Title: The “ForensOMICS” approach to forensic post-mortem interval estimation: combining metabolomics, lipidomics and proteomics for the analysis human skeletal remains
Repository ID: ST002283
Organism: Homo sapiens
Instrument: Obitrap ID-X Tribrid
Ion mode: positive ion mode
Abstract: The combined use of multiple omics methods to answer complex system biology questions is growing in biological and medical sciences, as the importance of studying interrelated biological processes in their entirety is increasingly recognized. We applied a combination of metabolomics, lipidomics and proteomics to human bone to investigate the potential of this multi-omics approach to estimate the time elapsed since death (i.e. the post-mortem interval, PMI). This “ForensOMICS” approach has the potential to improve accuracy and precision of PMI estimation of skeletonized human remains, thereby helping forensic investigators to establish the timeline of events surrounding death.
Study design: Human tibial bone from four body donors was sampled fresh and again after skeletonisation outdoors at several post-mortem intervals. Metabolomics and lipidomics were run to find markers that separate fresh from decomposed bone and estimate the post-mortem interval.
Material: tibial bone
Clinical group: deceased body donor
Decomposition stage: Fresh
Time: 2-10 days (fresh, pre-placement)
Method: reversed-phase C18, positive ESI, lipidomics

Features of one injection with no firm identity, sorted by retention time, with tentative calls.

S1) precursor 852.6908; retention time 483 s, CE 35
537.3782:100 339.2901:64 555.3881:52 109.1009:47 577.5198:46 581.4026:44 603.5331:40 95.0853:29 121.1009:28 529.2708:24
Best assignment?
Low-mass fragments fit 121.1009 C9H13+, 109.1009 C8H13+, 95.0853 C7H11+. Formula: undetermined. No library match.

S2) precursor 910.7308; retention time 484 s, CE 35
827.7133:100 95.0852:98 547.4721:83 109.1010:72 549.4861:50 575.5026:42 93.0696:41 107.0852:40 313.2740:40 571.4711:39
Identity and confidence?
Low-mass fragments fit 109.1010 C8H13+, 107.0852 C8H11+, 95.0852 C7H11+, 93.0696 C7H9+. Formula: undetermined. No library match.

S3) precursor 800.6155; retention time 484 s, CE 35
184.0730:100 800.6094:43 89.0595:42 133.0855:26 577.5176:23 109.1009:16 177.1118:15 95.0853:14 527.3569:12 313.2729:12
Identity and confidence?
Ion formula probably C45H87NO8P+. Likely class: Glycerophospholipids. (p = 0.79) The spectrum may be mixed.
Fragment ions: m/z 800.6094 C45H87NO8P+ (precursor); m/z 577.5176 C37H69O4+; m/z 313.2729 C19H37O3+; m/z 184.0730 C5H15NO4P+; m/z 109.1009 C8H13+; m/z 95.0853 C7H11+
